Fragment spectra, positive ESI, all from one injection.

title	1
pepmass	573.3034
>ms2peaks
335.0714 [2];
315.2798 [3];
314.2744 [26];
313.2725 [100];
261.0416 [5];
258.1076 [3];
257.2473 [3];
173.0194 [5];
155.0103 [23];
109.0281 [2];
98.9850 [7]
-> Probably LPI 16:0, C25H49O12P, as [M+H]+. Confidence 0.89. Retention time: 372 s.

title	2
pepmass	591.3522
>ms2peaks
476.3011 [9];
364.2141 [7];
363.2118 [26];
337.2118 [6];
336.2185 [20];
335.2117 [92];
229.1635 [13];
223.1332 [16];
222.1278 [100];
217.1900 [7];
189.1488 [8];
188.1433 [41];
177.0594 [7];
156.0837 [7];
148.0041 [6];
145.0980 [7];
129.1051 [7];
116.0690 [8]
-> Fragments: 337.2118 C18H29N2O4+, 335.2117 C22H27N2O+, 222.1278 C16H16N+, 217.1900 C11H25N2O2+, 188.1433 C13H18N+. Tentative composition C34H47N4O5+. Confidence 0.63. Retention time: 385 s.

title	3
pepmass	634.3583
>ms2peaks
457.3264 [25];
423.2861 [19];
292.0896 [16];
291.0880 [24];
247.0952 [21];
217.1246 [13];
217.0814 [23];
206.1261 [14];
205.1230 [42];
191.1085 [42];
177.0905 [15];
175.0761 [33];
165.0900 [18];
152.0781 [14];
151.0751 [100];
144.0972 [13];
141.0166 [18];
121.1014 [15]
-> Tentative composition C34H52NO10+. This scan alone may not settle the call. Confidence 0.75. Retention time: 396 s.

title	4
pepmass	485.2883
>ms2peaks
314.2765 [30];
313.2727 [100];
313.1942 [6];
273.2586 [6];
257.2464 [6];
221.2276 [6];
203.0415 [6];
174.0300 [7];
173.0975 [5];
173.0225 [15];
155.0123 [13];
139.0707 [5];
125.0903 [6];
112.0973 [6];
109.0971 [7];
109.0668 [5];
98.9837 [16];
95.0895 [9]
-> Fragment formulas: 313.2727 C19H37O3+, 98.9837 H4O4P+. A weak lead: LPG 16:0, C22H45O9P, [M+H]+. Confidence 0.60. Retention time: 394 s.

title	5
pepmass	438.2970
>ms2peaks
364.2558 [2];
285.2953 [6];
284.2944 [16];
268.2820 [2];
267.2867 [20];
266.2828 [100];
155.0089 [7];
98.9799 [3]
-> The ion is C21H45NO6P+. This scan alone may not settle the call. Retention time: 404 s.

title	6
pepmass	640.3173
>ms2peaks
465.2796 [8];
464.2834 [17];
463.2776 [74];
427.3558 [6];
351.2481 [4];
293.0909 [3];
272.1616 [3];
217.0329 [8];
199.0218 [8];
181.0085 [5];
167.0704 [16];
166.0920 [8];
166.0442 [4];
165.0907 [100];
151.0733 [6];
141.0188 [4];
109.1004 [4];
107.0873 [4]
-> Tentative composition C37H43N4O6+. The selected precursor is its M+1 isotope peak. Confidence 0.65. Retention time: 398 s.

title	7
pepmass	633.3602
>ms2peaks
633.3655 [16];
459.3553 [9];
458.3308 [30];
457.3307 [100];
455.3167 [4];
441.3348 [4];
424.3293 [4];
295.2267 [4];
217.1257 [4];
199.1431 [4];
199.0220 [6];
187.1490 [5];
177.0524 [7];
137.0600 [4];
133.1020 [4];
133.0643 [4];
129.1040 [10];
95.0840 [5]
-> Ion C33H54NaO10+, likely [M+Na]+ of C33H54O10; structure open. Confidence 0.78. Retention time: 379 s.

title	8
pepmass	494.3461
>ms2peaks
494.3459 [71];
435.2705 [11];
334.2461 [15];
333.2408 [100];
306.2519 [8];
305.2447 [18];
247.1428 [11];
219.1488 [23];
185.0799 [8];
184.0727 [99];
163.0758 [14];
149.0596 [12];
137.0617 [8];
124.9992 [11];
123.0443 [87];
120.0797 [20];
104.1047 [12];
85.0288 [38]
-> Low-mass fragments fit 123.0443 C7H7O2+, 85.0288 C4H5O2+. Retention time: 372 s.

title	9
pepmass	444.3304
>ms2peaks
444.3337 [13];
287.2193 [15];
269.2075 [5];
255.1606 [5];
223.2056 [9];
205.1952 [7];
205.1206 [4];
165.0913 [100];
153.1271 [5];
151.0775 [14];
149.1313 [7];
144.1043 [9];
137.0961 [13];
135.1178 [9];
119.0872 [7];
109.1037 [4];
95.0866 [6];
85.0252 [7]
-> Tentative composition C24H46NO6+. This scan alone may not settle the call. Confidence 0.74. Retention time: 400 s.

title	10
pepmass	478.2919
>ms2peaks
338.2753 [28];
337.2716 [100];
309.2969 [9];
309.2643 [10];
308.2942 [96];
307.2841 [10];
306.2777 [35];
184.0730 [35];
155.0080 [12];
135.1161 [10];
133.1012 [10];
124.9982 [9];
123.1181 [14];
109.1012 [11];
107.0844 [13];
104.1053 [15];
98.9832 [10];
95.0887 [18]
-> The ion is C23H45NO7P+. This scan alone may not settle the call. Retention time: 383 s.

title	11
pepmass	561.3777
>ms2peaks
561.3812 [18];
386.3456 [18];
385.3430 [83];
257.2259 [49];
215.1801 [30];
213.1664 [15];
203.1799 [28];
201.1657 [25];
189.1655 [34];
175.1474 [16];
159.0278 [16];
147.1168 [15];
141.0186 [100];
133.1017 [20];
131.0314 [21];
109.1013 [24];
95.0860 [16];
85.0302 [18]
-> Tentative composition C33H53O7+. Confidence 0.53. Retention time: 404 s.

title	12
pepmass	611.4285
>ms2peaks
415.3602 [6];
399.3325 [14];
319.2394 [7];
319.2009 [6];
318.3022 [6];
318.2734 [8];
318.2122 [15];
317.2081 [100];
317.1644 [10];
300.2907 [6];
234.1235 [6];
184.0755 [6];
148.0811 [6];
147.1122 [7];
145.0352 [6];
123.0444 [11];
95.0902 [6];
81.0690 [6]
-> Low-mass fragments fit 147.1122 C6H15N2O2+, 123.0444 C7H7O2+. Retention time: 417 s.

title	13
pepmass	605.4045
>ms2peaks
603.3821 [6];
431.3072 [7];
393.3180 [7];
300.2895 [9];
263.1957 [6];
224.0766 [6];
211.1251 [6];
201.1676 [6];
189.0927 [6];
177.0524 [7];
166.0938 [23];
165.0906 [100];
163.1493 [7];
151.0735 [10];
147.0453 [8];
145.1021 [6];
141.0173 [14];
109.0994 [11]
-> Tentative composition C35H57O8+. This scan alone may not settle the call. Confidence 0.87. Retention time: 372 s.

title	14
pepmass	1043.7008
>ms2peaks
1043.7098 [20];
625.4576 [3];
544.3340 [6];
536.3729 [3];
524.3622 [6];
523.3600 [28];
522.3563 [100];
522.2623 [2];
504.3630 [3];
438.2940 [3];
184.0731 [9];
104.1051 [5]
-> The ion is C52H105N2O14P2+. Much of the strong signal is not assigned to this ion. Retention time: 410 s.

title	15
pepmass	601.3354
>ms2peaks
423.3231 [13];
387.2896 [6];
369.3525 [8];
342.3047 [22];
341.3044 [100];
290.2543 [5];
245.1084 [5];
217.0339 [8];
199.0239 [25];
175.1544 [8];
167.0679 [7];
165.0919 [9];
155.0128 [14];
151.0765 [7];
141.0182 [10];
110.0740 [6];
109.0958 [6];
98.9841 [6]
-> Main product ions: 423.3231 C22H48O5P+, 341.3044 C21H41O3+, 217.0339 C8H9O7+, 199.0239 C8H7O6+, 141.0182 C6H5O4+, 98.9841 H4O4P+. A weak lead: LPI 18:0, C27H53O12P, [M+H]+. Confidence 0.59. Retention time: 407 s.

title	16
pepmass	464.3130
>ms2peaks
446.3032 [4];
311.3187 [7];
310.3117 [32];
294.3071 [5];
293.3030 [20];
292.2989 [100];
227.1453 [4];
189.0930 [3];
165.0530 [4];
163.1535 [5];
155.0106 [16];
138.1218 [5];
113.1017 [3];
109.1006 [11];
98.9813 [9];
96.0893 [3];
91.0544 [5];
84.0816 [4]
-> A weak lead: LPE O-18:2, C23H46NO6P, [M+H]+. This scan alone may not settle the call. Confidence 0.67. Retention time: 413 s.

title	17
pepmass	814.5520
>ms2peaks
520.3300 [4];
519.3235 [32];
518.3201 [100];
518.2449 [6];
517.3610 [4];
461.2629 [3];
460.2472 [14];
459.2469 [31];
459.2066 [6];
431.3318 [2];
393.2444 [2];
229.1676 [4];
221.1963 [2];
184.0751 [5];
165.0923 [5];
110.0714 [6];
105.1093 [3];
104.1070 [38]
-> Low-mass fragments fit 110.0714 C5H8N3+, 104.1070 C5H14NO+. Commonly read as 104.1070 (choline), though other structures fit. Retention time: 404 s.

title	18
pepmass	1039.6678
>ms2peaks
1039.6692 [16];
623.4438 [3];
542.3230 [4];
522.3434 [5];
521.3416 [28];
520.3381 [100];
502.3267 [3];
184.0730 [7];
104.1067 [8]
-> Tentative composition C52H101N2O14P2+. This scan alone may not settle the call. Much of the strong signal is not assigned to this ion. Retention time: 386 s.

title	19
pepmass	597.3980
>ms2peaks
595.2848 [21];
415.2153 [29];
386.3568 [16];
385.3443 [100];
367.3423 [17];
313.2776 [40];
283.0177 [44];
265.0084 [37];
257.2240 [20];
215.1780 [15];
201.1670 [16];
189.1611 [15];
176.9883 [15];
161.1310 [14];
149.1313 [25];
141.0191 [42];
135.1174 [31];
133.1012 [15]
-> The ion is C33H57O9+. This scan alone may not settle the call. Retention time: 372 s.

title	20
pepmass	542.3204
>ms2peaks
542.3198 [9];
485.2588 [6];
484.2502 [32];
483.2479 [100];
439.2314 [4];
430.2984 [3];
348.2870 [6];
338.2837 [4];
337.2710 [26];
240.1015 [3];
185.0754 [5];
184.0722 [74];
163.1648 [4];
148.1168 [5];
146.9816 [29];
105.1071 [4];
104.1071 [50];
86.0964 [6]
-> Probably LPC 18:2, C26H50NO7P, as [M+Na]+. Confidence 0.79. Retention time: 385 s.

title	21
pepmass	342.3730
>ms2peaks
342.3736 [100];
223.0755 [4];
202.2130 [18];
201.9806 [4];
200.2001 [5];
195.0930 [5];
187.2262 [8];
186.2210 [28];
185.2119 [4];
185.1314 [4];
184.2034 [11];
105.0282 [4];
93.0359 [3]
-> The ion is C22H48NO+. This scan alone may not settle the call. Retention time: 408 s.

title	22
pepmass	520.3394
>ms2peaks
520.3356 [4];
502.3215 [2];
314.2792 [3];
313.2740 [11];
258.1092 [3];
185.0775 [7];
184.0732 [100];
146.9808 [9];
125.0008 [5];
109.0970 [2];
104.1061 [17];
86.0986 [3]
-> A weak lead: LPC 18:2, C26H50NO7P, [M+H]+. Confidence 0.54. Retention time: 394 s.

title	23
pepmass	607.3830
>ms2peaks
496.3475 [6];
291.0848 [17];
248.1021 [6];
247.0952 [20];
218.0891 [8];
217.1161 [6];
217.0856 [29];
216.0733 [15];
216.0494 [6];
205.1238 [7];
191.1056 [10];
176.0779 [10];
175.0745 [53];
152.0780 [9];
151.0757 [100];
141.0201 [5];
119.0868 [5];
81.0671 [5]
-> Tentative composition C34H55O9+. This ion alone may not settle the call. Confidence 0.86. Retention time: 390 s.

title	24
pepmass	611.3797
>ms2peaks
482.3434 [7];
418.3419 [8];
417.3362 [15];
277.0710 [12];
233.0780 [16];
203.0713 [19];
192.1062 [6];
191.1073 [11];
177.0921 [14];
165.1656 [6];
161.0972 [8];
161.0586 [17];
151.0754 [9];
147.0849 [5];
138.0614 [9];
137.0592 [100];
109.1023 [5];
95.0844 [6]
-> Tentative composition C33H55O10+. This scan alone may not settle the call. Confidence 0.76. Retention time: 379 s.

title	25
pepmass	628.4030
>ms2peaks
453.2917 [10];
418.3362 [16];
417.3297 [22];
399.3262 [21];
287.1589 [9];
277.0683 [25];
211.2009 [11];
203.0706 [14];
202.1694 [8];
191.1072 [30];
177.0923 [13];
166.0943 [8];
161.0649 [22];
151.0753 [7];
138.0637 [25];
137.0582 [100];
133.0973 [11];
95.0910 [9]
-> Tentative composition C33H58NO10+. This scan alone may not settle the call. Retention time: 379 s.

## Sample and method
Species: Mus musculus
Acquired on: maXis
Study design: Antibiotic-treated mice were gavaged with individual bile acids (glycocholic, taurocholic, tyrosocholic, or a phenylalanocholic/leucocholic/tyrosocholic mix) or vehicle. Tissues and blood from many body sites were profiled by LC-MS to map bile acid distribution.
Material: feces
Treatment: vehicle gavage
Background: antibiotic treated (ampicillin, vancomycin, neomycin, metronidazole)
Extract: methanol-water (7:3)
Method: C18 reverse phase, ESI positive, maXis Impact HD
Health: healthy
Study: Antibiotic Mice All Tissue
